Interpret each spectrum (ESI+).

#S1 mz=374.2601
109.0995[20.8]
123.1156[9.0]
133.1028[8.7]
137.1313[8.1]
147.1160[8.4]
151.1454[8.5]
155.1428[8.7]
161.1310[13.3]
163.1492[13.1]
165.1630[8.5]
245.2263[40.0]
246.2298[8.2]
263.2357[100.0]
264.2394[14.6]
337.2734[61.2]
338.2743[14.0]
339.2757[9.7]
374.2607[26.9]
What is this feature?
Low-mass fragments fit 165.1630 C12H21+, 155.1428 C10H19O+, 147.1160 C11H15+, 137.1313 C10H17+, 123.1156 C9H15+. Eluted at 8.6 min.

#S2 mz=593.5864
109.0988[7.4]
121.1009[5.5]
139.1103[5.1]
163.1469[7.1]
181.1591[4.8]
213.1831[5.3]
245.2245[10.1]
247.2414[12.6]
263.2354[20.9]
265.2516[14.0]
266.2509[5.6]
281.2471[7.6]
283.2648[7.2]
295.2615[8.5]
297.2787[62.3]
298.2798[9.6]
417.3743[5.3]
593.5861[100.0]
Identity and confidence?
Formula candidates: C39H77O3+ (score 0.68, explains 64%). The first would be C39H76O3 as [M+H]+. If C39H77O3+: peaks explained: 297.2787 C19H37O2+, 295.2615 C19H35O2+, 281.2471 C18H33O2+, 265.2516 C18H33O+, 263.2354 C18H31O+, 247.2414 C18H31+, 245.2245 C18H29+, 213.1831 C13H25O2+, 181.1591 C12H21O+, 163.1469 C12H19+, 121.1009 C9H13+. Eluted at 10.8 min.

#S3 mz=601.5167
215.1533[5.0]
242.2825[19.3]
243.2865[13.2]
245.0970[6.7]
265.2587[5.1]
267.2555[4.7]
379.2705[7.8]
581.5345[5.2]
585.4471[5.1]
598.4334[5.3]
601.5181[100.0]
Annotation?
Best ion formula, uncertain: C37H70NaO4+. This ion alone may not settle the call. Eluted at 10.7 min.

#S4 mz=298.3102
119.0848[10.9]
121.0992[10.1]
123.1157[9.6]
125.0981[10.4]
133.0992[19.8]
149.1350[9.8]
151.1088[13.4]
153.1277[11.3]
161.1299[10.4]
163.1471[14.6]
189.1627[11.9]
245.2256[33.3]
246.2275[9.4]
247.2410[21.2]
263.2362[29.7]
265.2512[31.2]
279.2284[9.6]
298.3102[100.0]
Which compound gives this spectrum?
Best ion formula, uncertain: C19H40NO+. Some main peaks are unassigned, so the spectrum may be mixed. Eluted at 7.7 min.

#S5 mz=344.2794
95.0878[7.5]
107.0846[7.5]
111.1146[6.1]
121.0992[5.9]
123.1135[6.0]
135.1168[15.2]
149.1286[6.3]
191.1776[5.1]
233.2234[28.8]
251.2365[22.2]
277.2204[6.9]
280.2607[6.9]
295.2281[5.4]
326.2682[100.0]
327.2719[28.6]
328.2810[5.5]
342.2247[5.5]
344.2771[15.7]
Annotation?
Best ion formula, uncertain: C19H38NO4+. This ion alone may not settle the call. Eluted at 7.9 min.
Peak assignments: 344.2771 = precursor; 326.2682 = C19H36NO3+ (loss of H2O); 251.2365 = C17H31O+ (loss of C2H7NO3); 135.1168 = C10H15+; 107.0846 = C8H11+

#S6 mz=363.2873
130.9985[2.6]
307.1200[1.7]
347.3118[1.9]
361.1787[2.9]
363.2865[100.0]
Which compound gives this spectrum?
Best ion formula, uncertain: C23H39O3+. A better scan would help confirm this. Eluted at 10.0 min.

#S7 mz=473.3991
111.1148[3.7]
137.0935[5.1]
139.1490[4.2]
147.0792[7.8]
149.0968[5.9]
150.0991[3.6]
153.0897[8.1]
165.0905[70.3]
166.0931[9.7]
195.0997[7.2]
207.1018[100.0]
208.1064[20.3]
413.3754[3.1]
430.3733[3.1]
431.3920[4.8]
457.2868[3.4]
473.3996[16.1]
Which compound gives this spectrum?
Best ion formula, uncertain: C31H53O3+. This ion alone may not settle the call. Eluted at 10.5 min.
Peak assignments: 473.3996 = precursor; 207.1018 = C12H15O3+; 165.0905 = C10H13O2+; 153.0897 = C9H13O2+; 147.0792 = C10H11O+

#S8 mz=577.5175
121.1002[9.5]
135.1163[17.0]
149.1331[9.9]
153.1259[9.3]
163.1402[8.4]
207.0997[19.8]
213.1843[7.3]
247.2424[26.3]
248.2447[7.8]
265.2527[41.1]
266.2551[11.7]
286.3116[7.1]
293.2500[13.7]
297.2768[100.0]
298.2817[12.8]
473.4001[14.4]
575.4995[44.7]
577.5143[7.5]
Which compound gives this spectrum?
Low-mass fragments fit 135.1163 C10H15+, 121.1002 C9H13+. Eluted at 10.3 min.

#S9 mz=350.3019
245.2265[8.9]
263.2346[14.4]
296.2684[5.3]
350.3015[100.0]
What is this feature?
[M+Na]+ of C20H41NO2; a weak lead is NAE 18:0, CCCCCCCCCCCCCCCCCC(=O)NCCO or something close to it. This ion alone may not settle the call. Eluted at 9.6 min.
Peak assignments: 350.3015 = precursor; 263.2346 = C16H32NaO+ (loss of C4H9NO); 245.2265 = C18H29+

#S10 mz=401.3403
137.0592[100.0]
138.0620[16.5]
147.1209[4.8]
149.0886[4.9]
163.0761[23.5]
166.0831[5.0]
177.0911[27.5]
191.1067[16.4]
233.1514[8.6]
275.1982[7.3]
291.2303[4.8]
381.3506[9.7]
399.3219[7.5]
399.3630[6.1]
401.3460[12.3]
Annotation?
Composition C27H45O2+; not identified further. A better scan would help confirm this. Eluted at 9.9 min.
Peak assignments: 291.2303 = C19H31O2+; 275.1982 = C18H27O2+; 191.1067 = C12H15O2+; 177.0911 = C11H13O2+; 137.0592 = C8H9O2+
Possible structures for C27H44O2 [M+H]+ (probability): 28% CC(=CCCC1(C)CCc2cc(O)cc(C)c2O1)CCCC(C)CCCC(C)C; 72% not listed

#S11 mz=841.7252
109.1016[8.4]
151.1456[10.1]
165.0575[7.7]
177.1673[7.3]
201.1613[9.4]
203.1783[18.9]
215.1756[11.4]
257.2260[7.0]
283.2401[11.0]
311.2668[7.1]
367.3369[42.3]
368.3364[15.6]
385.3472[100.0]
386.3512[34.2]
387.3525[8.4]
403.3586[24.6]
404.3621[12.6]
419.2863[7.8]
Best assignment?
Best ion formula, uncertain: C54H97O6+. Eluted at 8.0 min.
Peak assignments: 404.3621 = C27H48O2+•; 385.3472 = C27H45O+; 367.3369 = C27H43+; 283.2401 = C21H31+; 257.2260 = C19H29+; 203.1783 = C15H23+; 109.1016 = C8H13+

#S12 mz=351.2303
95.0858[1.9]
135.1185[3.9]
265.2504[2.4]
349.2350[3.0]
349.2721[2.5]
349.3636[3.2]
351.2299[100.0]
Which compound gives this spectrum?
Best ion formula, uncertain: C19H36KO3+. This ion alone may not settle the call. Eluted at 9.3 min.

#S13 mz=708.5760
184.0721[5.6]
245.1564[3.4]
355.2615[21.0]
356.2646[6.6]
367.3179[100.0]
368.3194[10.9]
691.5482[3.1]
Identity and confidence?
Best ion formula, uncertain: C42H78NO7+. This ion alone may not settle the call. Eluted at 10.9 min.
Peak assignments: 367.3179 = C23H43O3+; 355.2615 = C24H35O2+

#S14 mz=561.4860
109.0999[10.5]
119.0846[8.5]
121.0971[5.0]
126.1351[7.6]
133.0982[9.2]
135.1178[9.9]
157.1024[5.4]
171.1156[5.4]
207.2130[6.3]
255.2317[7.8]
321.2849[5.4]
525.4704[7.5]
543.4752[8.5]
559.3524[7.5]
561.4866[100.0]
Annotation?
Best ion formula, uncertain: C36H65O4+. Eluted at 7.5 min.

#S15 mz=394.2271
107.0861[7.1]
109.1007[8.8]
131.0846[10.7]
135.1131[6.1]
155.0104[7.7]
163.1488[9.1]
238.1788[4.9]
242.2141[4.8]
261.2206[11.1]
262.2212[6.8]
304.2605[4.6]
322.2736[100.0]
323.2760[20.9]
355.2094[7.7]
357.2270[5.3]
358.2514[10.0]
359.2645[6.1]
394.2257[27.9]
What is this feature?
Low-mass fragments fit 131.0846 C10H11+, 109.1007 C8H13+, 107.0861 C8H11+. Eluted at 8.2 min.

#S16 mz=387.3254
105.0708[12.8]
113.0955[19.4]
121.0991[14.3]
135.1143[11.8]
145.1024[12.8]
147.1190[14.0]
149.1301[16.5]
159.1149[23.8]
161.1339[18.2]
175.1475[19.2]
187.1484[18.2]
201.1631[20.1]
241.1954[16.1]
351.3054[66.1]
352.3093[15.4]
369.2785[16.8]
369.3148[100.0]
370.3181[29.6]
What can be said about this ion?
Best ion formula, uncertain: C26H43O2+. Eluted at 7.8 min.
Peak assignments: 369.3148 = C26H41O+ (loss of H2O); 351.3054 = C26H39+ (loss of 2 H2O); 241.1954 = C18H25+; 201.1631 = C15H21+; 187.1484 = C14H19+; 175.1475 = C13H19+; 113.0955 = C7H13O+
Possible structures for C26H42O2 [M+H]+ (probability): 23% CC(=O)CCCC(C)C1CCC2C3CC=C4CC(O)CCC4(C)C3CCC12C; 12% CCC(=O)CCC(C)C1CCC2C3CC=C4CC(O)CCC4(C)C3CCC12C; 11% CC(CCC1(O)CC1)C1CCC2C3CC=C4CC(O)CCC4(C)C3CCC12C; 54% not listed

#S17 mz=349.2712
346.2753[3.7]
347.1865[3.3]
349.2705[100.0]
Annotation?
Composition C20H38NaO3+; not identified further. This ion alone may not settle the call. Eluted at 10.2 min.

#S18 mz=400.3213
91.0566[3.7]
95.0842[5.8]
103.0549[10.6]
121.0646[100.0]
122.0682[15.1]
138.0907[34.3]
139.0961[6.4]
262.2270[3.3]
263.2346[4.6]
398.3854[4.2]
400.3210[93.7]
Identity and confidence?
Likely formula C26H41NO2 ([M+H]+, ion C26H42NO2+). A better scan would help confirm this. Eluted at 9.1 min.
Peak assignments: 400.3210 = precursor; 138.0907 = C8H12NO+; 121.0646 = C8H9O+; 103.0549 = C8H7+

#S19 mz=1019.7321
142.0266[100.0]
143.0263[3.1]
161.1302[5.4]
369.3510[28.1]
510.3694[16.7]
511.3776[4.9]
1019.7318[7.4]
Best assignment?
[2M+H]+ of C29H52NO4P; a weak lead is CC(C)CCCC(C)C1CCC2C3CC=C4CC(OP(=O)(O)OCCN)CCC4(C)C3CCC12C or something close to it. Class: Steroids and steroid derivatives. This ion alone may not settle the call. Eluted at 8.9 min.
Peak assignments: 1019.7318 = precursor; 369.3510 = C27H45+; 142.0266 = C2H9NO4P+

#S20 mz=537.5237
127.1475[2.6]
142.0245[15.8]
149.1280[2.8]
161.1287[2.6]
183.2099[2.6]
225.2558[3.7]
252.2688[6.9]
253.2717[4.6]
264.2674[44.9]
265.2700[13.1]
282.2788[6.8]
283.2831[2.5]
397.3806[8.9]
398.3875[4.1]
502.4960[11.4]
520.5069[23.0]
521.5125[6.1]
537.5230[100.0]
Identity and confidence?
Low-mass fragments fit 149.1280 C6H17N2O2+, 127.1475 C9H19+. Eluted at 9.8 min.

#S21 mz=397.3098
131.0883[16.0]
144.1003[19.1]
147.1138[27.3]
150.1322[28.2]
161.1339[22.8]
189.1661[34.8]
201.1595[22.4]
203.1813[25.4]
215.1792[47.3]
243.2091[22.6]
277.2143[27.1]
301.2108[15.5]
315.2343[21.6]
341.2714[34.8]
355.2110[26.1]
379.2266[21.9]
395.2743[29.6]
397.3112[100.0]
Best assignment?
Best ion formula, uncertain: C27H41O2+. Some main peaks are unassigned, so the spectrum may be mixed. Eluted at 7.6 min.

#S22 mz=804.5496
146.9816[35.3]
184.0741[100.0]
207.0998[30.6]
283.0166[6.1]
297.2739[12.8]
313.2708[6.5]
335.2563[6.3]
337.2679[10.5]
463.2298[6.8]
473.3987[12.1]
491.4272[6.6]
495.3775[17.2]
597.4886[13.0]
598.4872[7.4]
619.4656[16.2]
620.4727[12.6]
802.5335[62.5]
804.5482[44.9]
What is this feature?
Likely the lipid PC 38:7 (C46H78NO8P, [M+H]+). A better scan would help confirm this. Eluted at 10.2 min.
Peak assignments: 804.5482 = precursor; 619.4656 = C34H68O7P+; 597.4886 = C39H65O4+; 495.3775 = C26H56O6P+; 473.3987 = C31H53O3+; 335.2563 = C21H35O3+; 184.0741 = C12H10NO+

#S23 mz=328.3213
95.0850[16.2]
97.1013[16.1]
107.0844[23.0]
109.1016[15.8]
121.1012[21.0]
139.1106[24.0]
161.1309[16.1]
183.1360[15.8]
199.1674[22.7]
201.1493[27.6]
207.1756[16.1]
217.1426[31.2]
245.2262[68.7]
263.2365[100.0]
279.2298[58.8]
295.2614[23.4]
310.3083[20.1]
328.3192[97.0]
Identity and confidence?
Best ion formula, uncertain: C20H42NO2+. Some main peaks are unassigned, so the spectrum may be mixed. Eluted at 7.9 min.

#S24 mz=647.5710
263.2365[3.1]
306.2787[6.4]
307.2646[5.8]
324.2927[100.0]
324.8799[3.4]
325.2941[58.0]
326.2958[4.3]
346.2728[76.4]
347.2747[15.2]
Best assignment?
Best ion formula, uncertain: C40H75N2O4+. This ion alone may not settle the call. Eluted at 8.1 min.

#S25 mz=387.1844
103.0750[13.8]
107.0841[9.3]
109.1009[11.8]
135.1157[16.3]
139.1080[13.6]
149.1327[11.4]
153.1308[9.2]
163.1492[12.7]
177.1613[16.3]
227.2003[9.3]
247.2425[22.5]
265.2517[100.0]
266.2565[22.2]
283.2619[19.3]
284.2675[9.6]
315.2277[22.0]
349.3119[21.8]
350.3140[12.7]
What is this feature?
Low-mass fragments fit 149.1327 C11H17+, 135.1157 C10H15+, 109.1009 C8H13+. Eluted at 10.7 min.

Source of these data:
Organism: Homo sapiens
Instrument: maXis
Study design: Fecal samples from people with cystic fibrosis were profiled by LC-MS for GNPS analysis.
Run details: material: feces; clinical group: cystic fibrosis
Data set: CF Fecal study
